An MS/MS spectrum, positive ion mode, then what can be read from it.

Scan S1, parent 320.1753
130.065 = 301 (C9H8N+)
143.072 = 184 (C10H9N+•)
157.076 = 150 (C10H9N2+)
171.067 = 153 (C11H9NO+•)
223.988 = 326
249.985 = 185
259.123 = 210 (C18H15N2+ (C2H7NO lost))
288.149 = 139 (C19H18N3+ (CH4O lost))
306.048 = 271
320.175 = 999 (C20H22N3O+ (precursor))
Assignment: Ion formula probably C20H22N3O+. tR 6.1 min.

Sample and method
Species: Smenospongia (sponge)
This injection: method: C18 reversed phase, positive ESI, Bruker ImpactII Qq-TOF; extract: dichloromethane-methanol (1:1); material: frozen sponge tissue; setting: Florida Keys
Project: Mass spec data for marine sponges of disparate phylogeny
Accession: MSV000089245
